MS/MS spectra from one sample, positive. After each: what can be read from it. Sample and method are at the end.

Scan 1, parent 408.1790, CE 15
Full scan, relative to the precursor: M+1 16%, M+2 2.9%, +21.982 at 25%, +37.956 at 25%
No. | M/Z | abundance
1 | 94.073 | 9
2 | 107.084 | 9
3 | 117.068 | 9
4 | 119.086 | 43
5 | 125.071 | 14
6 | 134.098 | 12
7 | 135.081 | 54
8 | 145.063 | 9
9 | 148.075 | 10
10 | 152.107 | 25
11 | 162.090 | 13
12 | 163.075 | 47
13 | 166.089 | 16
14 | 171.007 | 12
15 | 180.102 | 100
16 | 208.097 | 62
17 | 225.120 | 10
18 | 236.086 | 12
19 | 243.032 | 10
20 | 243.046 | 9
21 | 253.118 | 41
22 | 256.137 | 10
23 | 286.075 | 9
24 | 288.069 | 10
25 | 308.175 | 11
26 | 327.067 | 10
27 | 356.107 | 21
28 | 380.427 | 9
Formula candidates: C16H30N3O7S+ 0.16. RT = 769 s

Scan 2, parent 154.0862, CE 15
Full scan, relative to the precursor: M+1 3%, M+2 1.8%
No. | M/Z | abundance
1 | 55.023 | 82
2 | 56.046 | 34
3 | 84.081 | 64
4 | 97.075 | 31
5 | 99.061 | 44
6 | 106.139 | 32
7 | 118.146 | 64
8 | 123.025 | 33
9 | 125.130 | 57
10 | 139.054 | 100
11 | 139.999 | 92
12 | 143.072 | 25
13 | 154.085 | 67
Small ions: 84.081 C5H10N+. RT = 772 s

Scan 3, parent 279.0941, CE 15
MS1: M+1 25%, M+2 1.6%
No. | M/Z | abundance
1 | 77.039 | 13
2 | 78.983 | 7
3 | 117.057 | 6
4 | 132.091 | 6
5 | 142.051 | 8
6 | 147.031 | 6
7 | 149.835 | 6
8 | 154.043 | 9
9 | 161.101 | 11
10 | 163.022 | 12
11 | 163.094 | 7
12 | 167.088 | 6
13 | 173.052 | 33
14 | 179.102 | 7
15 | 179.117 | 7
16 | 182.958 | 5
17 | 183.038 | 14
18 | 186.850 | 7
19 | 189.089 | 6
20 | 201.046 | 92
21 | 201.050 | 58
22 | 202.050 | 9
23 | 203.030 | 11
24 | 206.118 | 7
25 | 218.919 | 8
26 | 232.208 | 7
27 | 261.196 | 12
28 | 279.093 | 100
Tentatively Triphenylphosphine oxide, O=P(c1ccccc1)(c1ccccc1)c1ccccc1 (C18H15OP, [M+H]+). RT = 765 s

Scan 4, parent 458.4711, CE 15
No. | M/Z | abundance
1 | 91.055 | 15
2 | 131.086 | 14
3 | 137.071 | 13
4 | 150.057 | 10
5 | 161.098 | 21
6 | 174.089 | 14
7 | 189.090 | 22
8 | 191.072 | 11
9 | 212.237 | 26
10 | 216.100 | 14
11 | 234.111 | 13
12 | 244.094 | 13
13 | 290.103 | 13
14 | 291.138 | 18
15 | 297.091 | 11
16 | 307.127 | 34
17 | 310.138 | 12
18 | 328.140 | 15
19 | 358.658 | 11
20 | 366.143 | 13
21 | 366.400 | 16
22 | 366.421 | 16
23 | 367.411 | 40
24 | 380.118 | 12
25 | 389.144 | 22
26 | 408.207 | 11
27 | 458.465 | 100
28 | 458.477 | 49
Best ion formula, uncertain: C32H60N+. This scan alone may not settle the call. Much of the strong signal is not assigned to this ion. RT = 765 s

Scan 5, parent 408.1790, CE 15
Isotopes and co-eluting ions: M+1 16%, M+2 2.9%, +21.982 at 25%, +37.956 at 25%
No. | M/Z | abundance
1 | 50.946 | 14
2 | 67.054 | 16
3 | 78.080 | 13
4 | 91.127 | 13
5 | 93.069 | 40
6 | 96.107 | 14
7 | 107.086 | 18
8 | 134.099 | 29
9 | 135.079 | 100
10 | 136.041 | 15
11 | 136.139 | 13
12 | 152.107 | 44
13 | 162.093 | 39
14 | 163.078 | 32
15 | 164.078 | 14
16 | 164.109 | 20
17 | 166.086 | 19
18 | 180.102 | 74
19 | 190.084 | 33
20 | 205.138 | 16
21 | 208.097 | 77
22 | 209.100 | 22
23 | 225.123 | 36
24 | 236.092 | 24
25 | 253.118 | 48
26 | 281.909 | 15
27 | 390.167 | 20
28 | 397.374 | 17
Precursor loses H2O to 390.167. Small ions: 107.086 C8H11+. Formula candidates: C16H30N3O7S+ 0.36. RT = 767 s

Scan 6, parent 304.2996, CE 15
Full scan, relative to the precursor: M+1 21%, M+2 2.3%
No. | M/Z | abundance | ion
1 | 69.071 | 2 | C5H9+
2 | 80.989 | 2 | 
3 | 81.072 | 4 | 
4 | 82.882 | 3 | 
5 | 91.055 | 44 | C7H7+
6 | 127.019 | 2 | 
7 | 148.147 | 4 | 
8 | 161.852 | 3 | 
9 | 187.210 | 3 | 
10 | 212.107 | 3 | 
11 | 212.237 | 58 | C14H30N+
12 | 213.128 | 2 | 
13 | 213.242 | 3 | 
14 | 218.767 | 2 | 
15 | 241.133 | 3 | 
16 | 250.971 | 2 | 
17 | 256.261 | 3 | 
18 | 293.124 | 6 | 
19 | 304.298 | 100 | precursor
The ion is C21H38N+. Likely class: Benzene and substituted derivatives. This scan alone may not settle the call. RT = 769 s

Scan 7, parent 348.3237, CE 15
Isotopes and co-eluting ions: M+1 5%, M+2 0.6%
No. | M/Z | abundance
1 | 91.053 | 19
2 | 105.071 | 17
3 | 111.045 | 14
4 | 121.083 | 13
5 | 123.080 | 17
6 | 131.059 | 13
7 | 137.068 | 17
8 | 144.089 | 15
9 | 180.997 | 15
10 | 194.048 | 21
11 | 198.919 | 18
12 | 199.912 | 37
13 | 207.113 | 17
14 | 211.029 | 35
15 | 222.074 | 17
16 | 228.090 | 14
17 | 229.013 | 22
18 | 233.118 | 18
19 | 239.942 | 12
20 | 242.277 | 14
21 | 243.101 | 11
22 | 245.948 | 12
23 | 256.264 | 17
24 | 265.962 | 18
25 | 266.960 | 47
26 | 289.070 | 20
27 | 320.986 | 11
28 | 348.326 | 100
Best ion formula, uncertain: C23H42NO+. The call may need more than this one scan. Much of the strong signal is not assigned to this ion. RT = 767 s

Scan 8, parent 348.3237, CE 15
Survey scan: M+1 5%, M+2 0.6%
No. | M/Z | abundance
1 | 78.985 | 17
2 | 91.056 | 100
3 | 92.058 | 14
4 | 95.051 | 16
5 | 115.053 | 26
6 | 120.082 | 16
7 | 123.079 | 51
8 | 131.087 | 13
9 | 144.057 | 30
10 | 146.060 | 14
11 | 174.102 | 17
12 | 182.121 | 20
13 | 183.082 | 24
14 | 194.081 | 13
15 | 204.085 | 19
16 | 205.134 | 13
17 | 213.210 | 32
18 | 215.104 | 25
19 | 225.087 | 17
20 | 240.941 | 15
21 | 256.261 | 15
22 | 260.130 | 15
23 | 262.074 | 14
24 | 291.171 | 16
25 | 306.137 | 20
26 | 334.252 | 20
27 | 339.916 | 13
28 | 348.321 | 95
Best ion formula, uncertain: C23H42NO+. The call may need more than this one scan. RT = 767 s

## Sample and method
Instrument: Waters SYNAPT G2-S
